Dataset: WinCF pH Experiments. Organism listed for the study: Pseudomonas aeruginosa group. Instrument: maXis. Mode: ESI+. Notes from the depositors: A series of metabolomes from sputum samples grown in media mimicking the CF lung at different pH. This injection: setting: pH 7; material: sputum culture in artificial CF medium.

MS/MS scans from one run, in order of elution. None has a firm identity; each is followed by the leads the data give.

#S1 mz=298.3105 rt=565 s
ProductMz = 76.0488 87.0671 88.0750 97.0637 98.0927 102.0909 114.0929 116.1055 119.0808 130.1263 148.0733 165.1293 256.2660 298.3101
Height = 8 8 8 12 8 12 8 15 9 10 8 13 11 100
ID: Composition C19H40NO+; not identified further.

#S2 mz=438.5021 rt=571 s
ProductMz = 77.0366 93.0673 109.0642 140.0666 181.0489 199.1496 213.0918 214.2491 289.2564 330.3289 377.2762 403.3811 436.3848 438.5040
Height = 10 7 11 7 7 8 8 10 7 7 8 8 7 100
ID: Ion formula probably C30H64N+. This scan alone may not settle the call.

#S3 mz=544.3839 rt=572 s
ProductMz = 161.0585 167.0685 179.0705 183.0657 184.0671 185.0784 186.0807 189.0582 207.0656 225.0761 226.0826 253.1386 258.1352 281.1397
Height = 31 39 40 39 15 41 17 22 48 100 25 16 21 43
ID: No annotation.

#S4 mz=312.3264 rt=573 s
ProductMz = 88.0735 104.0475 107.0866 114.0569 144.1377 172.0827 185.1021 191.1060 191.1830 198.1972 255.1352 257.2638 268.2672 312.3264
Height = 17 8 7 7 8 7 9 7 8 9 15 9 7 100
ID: Ion formula probably C20H42NO+.

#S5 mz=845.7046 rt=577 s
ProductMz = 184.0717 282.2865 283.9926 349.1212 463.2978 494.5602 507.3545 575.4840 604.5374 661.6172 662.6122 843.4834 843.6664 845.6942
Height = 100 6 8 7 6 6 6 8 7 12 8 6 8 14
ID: Ion formula probably C48H98N2O7P+. This scan alone may not settle the call. Estimated probability 0.68.
Annotated peaks: 507.3545 = C25H52N2O6P+ | 661.6172 = C46H79NO+•

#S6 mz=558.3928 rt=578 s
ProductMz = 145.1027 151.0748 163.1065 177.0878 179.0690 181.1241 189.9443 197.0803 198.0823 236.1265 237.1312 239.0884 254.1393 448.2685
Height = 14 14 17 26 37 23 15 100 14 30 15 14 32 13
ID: By mass alone: 163.1065 C6H15N2O3+.

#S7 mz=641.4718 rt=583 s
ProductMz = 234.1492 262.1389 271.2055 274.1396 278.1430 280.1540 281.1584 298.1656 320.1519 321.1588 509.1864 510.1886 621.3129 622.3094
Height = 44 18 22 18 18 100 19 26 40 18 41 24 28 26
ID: Not annotated.

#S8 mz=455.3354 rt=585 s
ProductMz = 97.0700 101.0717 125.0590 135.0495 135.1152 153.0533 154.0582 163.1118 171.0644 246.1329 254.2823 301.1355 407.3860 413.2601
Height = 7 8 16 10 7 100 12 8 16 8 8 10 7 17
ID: By mass alone: 101.0717 C4H9N2O+.

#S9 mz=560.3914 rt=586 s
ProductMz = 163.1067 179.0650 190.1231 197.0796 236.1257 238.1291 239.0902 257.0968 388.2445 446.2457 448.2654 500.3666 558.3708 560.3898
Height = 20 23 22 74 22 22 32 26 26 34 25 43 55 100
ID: Candidate ion formulas, none certain: C28H54N3O8+ 0.09. By mass alone: 163.1067 C6H15N2O3+.

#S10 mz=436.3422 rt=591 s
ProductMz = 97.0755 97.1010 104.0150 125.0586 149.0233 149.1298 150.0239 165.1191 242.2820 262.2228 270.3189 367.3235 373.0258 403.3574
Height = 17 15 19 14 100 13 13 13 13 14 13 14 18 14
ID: Ion formula probably C26H46NO4+.

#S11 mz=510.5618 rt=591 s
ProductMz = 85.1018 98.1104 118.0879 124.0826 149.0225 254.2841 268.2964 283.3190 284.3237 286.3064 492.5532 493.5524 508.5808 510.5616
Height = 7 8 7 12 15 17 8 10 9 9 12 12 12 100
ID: Ion formula probably C34H72NO+.

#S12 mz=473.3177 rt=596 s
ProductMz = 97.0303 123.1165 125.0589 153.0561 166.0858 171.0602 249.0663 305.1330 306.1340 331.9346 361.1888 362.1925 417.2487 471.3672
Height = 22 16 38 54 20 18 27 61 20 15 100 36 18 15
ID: Composition C29H46O3P+; not identified further. This scan alone may not settle the call. Some main peaks are unassigned, so the spectrum may be mixed.

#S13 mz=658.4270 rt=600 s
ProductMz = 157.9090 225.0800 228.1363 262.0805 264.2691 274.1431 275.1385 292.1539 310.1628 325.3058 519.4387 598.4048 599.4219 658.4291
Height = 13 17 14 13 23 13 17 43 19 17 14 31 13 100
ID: Losses from the precursor: C2H4O2 to 598.4048.

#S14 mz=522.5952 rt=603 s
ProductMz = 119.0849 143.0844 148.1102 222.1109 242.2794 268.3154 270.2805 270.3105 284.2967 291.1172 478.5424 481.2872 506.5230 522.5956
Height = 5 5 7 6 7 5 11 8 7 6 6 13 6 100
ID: Ion formula probably C36H76N+. This scan alone may not settle the call.

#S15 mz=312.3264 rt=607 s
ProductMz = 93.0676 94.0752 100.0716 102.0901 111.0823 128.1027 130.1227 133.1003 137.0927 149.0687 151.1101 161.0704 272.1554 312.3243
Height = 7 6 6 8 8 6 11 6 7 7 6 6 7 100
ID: Ion formula probably C20H42NO+.

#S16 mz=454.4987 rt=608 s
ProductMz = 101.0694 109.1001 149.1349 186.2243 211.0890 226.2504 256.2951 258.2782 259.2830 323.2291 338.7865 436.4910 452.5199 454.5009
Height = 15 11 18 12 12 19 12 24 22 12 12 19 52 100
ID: Composition C30H64NO+; not identified further. This scan alone may not settle the call. Some main peaks are unassigned, so the spectrum may be mixed.

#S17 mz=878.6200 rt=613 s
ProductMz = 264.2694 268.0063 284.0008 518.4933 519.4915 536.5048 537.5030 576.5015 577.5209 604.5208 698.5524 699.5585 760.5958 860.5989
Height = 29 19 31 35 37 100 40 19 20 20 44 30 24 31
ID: Ion formula probably C46H88NO14+. The call may need more than this one scan. Estimated probability 0.51.
Annotated peaks: 264.2694 = C18H34N+ | 268.0063 = C7H8O11+• | 284.0008 = C7H8O12+• | 518.4933 = C34H64NO2+ | 536.5048 = C34H66NO3+ | 576.5015 = C36H66NO4+ | 577.5209 = C37H69O4+ | 698.5524 = C40H76NO8+ | 699.5585 = C44H75O6+ | 760.5958 = C42H82NO10+

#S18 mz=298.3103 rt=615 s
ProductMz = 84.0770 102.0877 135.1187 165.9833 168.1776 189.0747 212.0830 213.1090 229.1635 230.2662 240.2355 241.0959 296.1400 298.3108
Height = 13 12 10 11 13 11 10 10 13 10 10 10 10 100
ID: Ion formula probably C19H40NO+. Some main peaks are unassigned, so the spectrum may be mixed.

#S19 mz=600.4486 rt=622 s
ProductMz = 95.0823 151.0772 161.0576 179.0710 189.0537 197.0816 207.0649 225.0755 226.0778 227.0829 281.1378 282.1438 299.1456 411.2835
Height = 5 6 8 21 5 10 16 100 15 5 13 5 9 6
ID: Likely formula C33H58O8 ([M+NH4]+, ion C33H62NO8+). Estimated probability 0.78.
Annotated peaks: 179.0710 = C10H11O3+ | 189.0537 = C11H9O3+ | 197.0816 = C10H13O4+ | 207.0649 = C11H11O4+ | 225.0755 = C11H13O5+ | 281.1378 = C15H21O5+

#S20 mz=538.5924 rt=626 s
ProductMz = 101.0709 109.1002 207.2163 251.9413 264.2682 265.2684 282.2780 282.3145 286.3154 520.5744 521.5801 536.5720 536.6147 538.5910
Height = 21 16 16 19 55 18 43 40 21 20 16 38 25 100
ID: Ion formula probably C36H76NO+.

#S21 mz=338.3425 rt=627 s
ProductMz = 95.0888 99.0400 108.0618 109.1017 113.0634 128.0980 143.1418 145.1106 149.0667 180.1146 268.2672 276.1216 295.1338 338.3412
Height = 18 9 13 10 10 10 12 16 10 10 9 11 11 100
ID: Ion formula probably C22H44NO+. This scan alone may not settle the call.

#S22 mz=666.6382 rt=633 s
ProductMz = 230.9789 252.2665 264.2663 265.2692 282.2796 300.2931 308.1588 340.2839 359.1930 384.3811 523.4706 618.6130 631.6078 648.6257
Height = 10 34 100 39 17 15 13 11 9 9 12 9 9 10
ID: Ion formula probably C42H84NO4+. This scan alone may not settle the call.

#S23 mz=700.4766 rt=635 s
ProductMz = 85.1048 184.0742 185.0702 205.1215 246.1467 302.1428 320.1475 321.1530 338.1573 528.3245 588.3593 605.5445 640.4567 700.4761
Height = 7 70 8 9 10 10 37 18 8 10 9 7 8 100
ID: Losses from the precursor: C2H4O2 to 640.4567.

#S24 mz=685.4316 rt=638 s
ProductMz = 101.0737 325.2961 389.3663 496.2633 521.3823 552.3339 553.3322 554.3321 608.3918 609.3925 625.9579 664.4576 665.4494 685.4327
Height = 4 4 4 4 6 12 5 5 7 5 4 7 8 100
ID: Ion formula probably C42H63NaO4P+. Another ion of the same compound would help confirm this.

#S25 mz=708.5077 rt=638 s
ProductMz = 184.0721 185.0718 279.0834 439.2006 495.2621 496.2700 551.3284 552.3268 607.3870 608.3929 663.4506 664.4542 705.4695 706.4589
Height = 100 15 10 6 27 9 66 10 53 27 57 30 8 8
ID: Candidate ion formulas, none certain: C37H76NO7P2+ 0.21; C42H72NNaO4P+ 0.11. Losses from the precursor: C2H7N to 663.4506.

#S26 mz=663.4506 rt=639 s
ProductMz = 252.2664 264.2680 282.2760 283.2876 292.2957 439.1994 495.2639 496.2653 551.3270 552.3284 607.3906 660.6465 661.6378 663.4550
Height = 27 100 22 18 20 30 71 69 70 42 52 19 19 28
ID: Ion formula probably C42H64O4P+. Some main peaks are unassigned, so the spectrum may be mixed.

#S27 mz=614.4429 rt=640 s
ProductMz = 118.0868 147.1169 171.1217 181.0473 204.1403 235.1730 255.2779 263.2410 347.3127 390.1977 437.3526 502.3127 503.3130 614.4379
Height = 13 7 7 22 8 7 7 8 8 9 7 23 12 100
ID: By mass alone: 147.1169 C11H15+, 118.0868 C5H12NO2+.

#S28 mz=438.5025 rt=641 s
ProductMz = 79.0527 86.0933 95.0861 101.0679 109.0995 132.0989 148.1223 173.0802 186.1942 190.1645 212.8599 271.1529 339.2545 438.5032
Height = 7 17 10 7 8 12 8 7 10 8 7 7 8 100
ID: Ion formula probably C30H64N+. This scan alone may not settle the call.

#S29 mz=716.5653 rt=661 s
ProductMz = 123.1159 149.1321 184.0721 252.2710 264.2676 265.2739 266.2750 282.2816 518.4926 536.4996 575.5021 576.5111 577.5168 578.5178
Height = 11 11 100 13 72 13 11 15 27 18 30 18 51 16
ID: Losses from the precursor: C6H12O6 to 536.4996. By mass alone: 149.1321 C11H17+.
